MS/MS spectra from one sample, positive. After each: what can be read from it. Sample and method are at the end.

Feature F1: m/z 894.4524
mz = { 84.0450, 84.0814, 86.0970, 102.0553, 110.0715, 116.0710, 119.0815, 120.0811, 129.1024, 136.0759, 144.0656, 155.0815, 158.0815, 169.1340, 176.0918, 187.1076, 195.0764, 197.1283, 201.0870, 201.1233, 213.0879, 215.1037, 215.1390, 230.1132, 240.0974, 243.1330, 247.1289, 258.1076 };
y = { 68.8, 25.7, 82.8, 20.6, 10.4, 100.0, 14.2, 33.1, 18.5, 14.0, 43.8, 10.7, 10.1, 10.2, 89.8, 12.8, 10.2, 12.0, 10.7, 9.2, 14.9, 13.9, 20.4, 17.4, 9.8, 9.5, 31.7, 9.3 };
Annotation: Fragments with one fitting formula: 169.1340 C9H17N2O+, 158.0815 C7H12NO3+, 155.0815 C7H11N2O2+, 144.0656 C6H10NO3+, 136.0759 C8H10NO+, 119.0815 C4H11N2O2+, 116.0710 C5H10NO2+, 110.0715 C5H8N3+, 102.0553 C4H8NO2+. It comes off at 7.2 min.

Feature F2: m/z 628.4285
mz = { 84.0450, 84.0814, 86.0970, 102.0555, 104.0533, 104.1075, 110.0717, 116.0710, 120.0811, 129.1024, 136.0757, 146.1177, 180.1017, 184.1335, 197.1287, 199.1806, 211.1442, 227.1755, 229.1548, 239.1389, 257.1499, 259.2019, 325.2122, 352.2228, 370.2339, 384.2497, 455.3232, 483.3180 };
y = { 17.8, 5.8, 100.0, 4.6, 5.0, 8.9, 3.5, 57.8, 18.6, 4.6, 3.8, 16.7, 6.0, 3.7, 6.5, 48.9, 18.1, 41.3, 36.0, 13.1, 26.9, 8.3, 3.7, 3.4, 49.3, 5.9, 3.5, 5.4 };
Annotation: Fragments with one fitting formula: 146.1177 C7H16NO2+, 116.0710 C5H10NO2+, 104.1075 C5H14NO+. It comes off at 7.3 min.

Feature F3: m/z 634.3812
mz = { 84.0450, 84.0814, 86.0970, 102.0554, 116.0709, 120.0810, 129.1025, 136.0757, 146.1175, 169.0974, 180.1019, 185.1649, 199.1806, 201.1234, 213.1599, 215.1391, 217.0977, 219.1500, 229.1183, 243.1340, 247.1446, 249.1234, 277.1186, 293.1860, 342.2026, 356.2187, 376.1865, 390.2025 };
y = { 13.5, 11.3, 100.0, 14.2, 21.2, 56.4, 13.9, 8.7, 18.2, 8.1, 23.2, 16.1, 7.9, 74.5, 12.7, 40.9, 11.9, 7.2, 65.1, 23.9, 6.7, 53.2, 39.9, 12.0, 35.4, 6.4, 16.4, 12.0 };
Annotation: Fragments with one fitting formula: 169.0974 C8H13N2O2+, 146.1175 C7H16NO2+, 136.0757 C8H10NO+, 116.0709 C5H10NO2+, 102.0554 C4H8NO2+. It comes off at 7.3 min.

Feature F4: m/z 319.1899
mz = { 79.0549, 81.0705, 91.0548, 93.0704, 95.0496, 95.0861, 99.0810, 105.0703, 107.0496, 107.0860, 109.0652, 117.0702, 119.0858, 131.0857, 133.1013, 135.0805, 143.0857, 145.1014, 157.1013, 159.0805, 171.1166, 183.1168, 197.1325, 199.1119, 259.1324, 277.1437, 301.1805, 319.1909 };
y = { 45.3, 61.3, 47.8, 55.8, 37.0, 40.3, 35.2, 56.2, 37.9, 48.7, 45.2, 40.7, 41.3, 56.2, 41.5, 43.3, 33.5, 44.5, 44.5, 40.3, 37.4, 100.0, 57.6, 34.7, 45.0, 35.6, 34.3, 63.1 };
annotation = ["C6H7+", "C6H9+", "C7H7+", "C7H9+", "C6H7O+", "C7H11+", "C6H11O+", "C8H9+", "C7H7O+", "C8H11+", "C7H9O+", "C9H9+", "C9H11+", "C10H11+", "C10H13+", "C9H11O+", "C11H11+", "C11H13+", "C12H13+", "C11H11O+", "C13H15+", "C14H15+", "C15H17+", "C14H15O+", "C16H19O3+ (C3H8O lost)", "C16H21O4+ (C3H6 lost)", "C19H25O3+ (H2O lost)", "C19H27O4+ precursor"]
Annotation: Ion C19H27O4+, likely [M+H]+ of C19H26O4; structure open. (p = 0.86). It comes off at 7.3 min.

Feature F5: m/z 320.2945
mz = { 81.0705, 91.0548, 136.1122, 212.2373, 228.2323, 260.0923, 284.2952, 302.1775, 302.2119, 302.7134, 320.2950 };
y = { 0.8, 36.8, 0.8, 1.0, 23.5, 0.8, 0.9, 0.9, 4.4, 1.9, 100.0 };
annotation = ["", "C7H7+", "", "", "C14H30NO+ (C7H8 lost)", "", "", "", "", "", "C21H38NO+ precursor"]
Annotation: Ion C21H38NO+, likely [M]+ of C21H38NO; structure open. Likely class: Benzene and substituted derivatives. (p = 0.90). It comes off at 7.3 min.
Possible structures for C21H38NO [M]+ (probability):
  benzyl-(12-hydroxydodecyl)-dimethylazanium, C[N+](C)(CCCCCCCCCCCCO)Cc1ccccc1: 48%
  benzyl-(2-hydroxydodecyl)-dimethylazanium, CCCCCCCCCCC(O)C[N+](C)(C)Cc1ccccc1: 12%
  benzyl-(11-hydroxydodecyl)-dimethylazanium, CC(O)CCCCCCCCCC[N+](C)(C)Cc1ccccc1: 10%
  not listed: 30%

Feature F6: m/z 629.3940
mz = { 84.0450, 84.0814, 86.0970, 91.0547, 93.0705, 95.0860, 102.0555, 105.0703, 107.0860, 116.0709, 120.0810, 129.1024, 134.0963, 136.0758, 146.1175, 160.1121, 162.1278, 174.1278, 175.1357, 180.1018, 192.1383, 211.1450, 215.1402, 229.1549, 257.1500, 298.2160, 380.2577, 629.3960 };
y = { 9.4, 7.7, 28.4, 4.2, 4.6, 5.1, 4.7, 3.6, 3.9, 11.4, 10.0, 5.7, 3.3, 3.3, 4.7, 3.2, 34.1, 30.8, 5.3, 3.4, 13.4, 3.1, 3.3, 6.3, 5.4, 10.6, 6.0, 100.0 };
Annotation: Fragments with one fitting formula: 174.1278 C12H16N+, 162.1278 C11H16N+, 160.1121 C11H14N+, 146.1175 C7H16NO2+, 136.0758 C8H10NO+, 134.0963 C9H12N+, 116.0709 C5H10NO2+, 107.0860 C8H11+, 105.0703 C8H9+, 102.0555 C4H8NO2+, 95.0860 C7H11+, 91.0547 C7H7+. It comes off at 7.5 min.

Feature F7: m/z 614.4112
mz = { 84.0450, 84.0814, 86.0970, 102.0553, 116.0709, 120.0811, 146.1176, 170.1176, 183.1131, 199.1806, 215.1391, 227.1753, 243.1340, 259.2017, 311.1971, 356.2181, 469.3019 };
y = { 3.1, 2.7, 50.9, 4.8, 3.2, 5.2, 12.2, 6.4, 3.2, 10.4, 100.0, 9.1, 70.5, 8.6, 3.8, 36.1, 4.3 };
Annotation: Fragments with one fitting formula: 170.1176 C9H16NO2+, 146.1176 C7H16NO2+. It comes off at 7.5 min.

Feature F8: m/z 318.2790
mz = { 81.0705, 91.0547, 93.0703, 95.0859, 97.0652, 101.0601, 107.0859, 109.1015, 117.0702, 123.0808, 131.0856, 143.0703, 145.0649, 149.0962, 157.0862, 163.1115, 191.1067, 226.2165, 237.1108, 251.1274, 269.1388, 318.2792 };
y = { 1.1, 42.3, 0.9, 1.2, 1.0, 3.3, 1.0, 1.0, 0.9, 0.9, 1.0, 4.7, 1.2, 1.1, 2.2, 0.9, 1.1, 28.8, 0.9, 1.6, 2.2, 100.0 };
annotation = ["", "C7H7+", "", "", "", "", "", "", "", "", "", "", "", "", "", "", "", "C14H28NO+ (C7H8 lost)", "", "", "", "C21H36NO+ precursor"]
Annotation: Ion C21H36NO+, likely [M]+ of C21H36NO; structure open. (p = 0.90). It comes off at 7.8 min.
Possible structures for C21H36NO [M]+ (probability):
  CC(=O)CCCCCCCCCC[N+](C)(C)Cc1ccccc1 (in silico): 18%
  not listed: 82%

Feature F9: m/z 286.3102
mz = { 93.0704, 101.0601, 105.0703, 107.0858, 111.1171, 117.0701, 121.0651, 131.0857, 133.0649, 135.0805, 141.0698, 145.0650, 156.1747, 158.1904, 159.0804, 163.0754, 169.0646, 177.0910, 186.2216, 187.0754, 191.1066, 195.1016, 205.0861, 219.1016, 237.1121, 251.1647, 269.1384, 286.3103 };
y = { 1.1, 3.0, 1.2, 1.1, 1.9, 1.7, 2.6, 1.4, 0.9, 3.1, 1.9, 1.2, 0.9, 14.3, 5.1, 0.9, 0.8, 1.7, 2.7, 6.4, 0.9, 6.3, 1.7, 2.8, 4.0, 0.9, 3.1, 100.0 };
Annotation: Ion formula probably C18H40NO+. It comes off at 7.8 min.

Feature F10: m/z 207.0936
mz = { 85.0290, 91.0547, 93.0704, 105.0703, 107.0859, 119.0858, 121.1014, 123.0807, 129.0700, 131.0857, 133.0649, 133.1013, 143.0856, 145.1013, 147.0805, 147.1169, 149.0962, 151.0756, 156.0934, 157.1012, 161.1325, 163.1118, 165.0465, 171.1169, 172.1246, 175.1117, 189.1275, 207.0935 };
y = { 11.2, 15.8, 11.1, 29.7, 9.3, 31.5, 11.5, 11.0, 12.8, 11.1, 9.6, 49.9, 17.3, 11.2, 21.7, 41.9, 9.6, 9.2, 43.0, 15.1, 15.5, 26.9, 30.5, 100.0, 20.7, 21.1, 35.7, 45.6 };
annotation = ["", "C7H7+", "C7H9+", "C8H9+", "C8H11+", "C9H11+ (C4H5Cl lost)", "C9H13+ (C4H3Cl lost)", "", "C10H9+ (C3H7Cl lost)", "C10H11+ (C3H5Cl lost)", "", "C10H13+ (C3H3Cl lost)", "C11H11+ (C2H5Cl lost)", "C11H13+ (C2H3Cl lost)", "", "C11H15+ (C2HCl lost)", "", "", "", "C12H13+ (CH3Cl lost)", "", "", "C10H10Cl+ (C3H6 lost)", "C13H15+ (HCl lost)", "C13H16+•", "", "", "C13H16Cl+ precursor"]
Annotation: Ion formula probably C13H16Cl+. Another ion of the same compound would help confirm this. (p = 0.90). It comes off at 8.1 min.

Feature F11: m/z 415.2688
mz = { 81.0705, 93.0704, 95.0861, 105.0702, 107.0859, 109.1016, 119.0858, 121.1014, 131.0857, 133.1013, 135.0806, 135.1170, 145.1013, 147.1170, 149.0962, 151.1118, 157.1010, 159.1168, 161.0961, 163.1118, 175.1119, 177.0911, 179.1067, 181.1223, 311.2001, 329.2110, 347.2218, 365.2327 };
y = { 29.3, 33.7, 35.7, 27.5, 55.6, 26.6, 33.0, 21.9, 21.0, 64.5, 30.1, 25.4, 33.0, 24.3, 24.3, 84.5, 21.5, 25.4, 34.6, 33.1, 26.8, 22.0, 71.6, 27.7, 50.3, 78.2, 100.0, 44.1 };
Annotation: Fragments with one fitting formula: 163.1118 C11H15O+, 159.1168 C12H15+, 157.1010 C12H13+, 151.1118 C10H15O+, 149.0962 C10H13O+, 147.1170 C11H15+, 145.1013 C11H13+, 135.1170 C10H15+, 135.0806 C9H11O+, 133.1013 C10H13+, 131.0857 C10H11+, 121.1014 C9H13+, 119.0858 C9H11+, 109.1016 C8H13+, 107.0859 C8H11+, 105.0702 C8H9+, 95.0861 C7H11+, 93.0704 C7H9+. It comes off at 8.2 min.

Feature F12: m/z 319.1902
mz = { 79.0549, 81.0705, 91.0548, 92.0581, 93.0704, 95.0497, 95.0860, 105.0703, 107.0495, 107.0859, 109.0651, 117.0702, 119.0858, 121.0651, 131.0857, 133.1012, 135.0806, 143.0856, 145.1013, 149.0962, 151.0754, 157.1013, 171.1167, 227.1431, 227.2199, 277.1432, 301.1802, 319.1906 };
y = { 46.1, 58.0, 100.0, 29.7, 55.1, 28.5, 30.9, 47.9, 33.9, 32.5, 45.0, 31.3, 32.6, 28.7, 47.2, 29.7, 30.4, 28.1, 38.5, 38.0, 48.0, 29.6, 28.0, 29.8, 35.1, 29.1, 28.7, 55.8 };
annotation = ["C6H7+", "C6H9+", "C7H7+", "", "C7H9+", "C6H7O+", "C7H11+", "C8H9+", "C7H7O+", "C8H11+", "C7H9O+", "C9H9+", "C9H11+", "C8H9O+", "C10H11+", "C10H13+", "C9H11O+", "C11H11+", "C11H13+", "C10H13O+", "C9H11O2+", "C12H13+", "C13H15+", "C16H19O+ (C3H8O3 lost)", "", "C16H21O4+ (C3H6 lost)", "C19H25O3+ (H2O lost)", "C19H27O4+ precursor"]
Annotation: Ion C19H27O4+, likely [M+H]+ of C19H26O4; structure open. (p = 0.83). It comes off at 8.4 min.

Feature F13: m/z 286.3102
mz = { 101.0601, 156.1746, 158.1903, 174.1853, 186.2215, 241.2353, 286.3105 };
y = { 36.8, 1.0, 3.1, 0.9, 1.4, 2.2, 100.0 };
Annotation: Ion formula probably C18H40NO+. It comes off at 8.6 min.

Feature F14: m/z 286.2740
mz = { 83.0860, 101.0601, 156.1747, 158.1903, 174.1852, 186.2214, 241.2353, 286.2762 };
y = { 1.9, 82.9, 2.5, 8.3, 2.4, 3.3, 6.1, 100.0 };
annotation = ["", "C5H9O2+", "", "C10H24N+", "", "C12H28N+", "", "C17H36NO2+ precursor"]
Annotation: Ion C17H36NO2+, likely [M]+ of C17H36NO2; structure open. Likely class: Fatty Acyls. (p = 0.81). It comes off at 8.6 min.
Possible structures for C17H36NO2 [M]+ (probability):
  CCCCCCCCCC[N+](C)(C)CCCCC(=O)O (in silico): 19%
  not listed: 81%

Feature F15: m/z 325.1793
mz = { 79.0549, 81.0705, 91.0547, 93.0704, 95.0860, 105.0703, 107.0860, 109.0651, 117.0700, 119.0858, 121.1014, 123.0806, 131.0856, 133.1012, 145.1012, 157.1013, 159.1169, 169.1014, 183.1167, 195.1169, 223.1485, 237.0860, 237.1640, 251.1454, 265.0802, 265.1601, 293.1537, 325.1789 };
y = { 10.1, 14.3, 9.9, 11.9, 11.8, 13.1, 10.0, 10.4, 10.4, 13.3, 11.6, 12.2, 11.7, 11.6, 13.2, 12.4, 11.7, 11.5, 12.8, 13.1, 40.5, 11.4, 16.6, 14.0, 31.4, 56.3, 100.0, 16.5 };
annotation = ["C6H7+", "C6H9+", "C7H7+", "C7H9+", "C7H11+", "C8H9+", "C8H11+", "C7H9O+", "C9H9+", "C9H11+", "C9H13+", "C8H11O+", "C10H11+", "C10H13+", "C11H13+", "C12H13+", "C12H15+", "C13H13+", "C14H15+", "C15H15+", "C17H19+", "", "C18H21+ (C3H4O3 lost)", "", "", "", "C20H21O2+ (CH4O lost)", "C21H25O3+ precursor"]
Annotation: Ion formula probably C21H25O3+. Another ion of the same compound would help confirm this. (p = 0.83). It comes off at 8.6 min.

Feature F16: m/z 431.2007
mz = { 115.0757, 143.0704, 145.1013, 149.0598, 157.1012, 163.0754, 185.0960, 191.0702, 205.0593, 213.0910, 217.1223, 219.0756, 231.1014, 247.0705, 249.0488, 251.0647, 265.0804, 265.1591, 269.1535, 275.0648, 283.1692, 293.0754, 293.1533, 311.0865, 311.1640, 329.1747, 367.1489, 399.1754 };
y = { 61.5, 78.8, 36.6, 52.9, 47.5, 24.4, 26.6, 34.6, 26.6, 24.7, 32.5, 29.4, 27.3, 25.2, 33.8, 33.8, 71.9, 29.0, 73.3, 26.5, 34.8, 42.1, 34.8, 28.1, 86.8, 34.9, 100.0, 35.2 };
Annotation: Neutral losses: CH4O to 399.1754. Fragments with one fitting formula: 157.1012 C12H13+, 145.1013 C11H13+, 143.0704 C7H11O3+, 115.0757 C6H11O2+. It comes off at 8.7 min.

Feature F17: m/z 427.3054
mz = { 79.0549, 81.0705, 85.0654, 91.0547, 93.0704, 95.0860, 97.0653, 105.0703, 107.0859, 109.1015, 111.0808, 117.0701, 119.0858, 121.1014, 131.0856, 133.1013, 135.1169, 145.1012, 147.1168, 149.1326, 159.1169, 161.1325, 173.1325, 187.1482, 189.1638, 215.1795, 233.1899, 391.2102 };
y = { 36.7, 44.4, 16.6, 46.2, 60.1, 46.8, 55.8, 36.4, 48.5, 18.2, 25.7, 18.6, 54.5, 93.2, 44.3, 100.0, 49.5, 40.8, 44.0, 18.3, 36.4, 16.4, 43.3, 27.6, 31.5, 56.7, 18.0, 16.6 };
annotation = ["C6H7+", "C6H9+", "C5H9O+", "C7H7+", "C7H9+", "C7H11+", "C6H9O+", "C8H9+", "C8H11+", "C8H13+", "C7H11O+", "C9H9+", "C9H11+", "C9H13+", "C10H11+", "C10H13+", "C10H15+", "C11H13+", "C11H15+", "C11H17+", "C12H15+", "C12H17+", "C13H17+", "C14H19+", "C14H21+", "C16H23+", "C16H25O+", ""]
Annotation: Ion formula probably C24H43O6+. (p = 0.81). It comes off at 8.7 min.

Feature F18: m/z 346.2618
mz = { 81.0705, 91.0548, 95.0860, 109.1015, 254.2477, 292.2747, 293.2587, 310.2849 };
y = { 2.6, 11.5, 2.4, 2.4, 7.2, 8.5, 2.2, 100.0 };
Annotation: Neutral losses: HCl to 310.2849. Fragments with one fitting formula: 91.0548 C7H7+. Ranked ion formulas (unconfirmed): C18H37ClN3O+ 0.13. It comes off at 9.0 min.

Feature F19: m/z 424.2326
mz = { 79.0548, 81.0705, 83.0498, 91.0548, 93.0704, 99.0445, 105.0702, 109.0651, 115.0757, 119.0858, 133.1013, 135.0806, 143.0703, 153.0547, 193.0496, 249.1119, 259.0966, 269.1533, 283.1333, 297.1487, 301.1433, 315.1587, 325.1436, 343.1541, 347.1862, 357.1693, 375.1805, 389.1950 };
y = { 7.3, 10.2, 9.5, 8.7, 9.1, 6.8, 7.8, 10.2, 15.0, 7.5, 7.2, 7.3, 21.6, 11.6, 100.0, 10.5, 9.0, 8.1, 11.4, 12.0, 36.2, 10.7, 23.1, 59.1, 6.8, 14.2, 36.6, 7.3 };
annotation = ["C6H7+", "C6H9+", "C5H7O+", "C7H7+", "C7H9+", "C5H7O2+", "C8H9+", "C7H9O+", "C6H11O2+", "C9H11+", "C10H13+", "C9H11O+", "C7H11O3+", "C8H9O3+", "C10H9O4+", "C14H17O4+", "", "", "", "C19H21O3+", "", "C19H23O4+", "C20H21O4+ (C2H13NO3 lost)", "C20H23O5+ (C2H11NO2 lost)", "C20H27O5+ (C2H7NO2 lost)", "C21H25O5+ (CH9NO2 lost)", "C21H27O6+ (CH7NO lost)", "C22H29O6+ (H2O + NH3 lost)"]
Annotation: Ion C22H34NO7+, likely [M+NH4]+ of C22H30O7; structure open. (p = 0.89). It comes off at 9.1 min.

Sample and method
Study organism: Lingulodinium
Instrument: Q Exactive
Sample: material: seawater dissolved organic matter (PPL extracted); setting: coastal pier, red tide bloom; method: positive mode
Data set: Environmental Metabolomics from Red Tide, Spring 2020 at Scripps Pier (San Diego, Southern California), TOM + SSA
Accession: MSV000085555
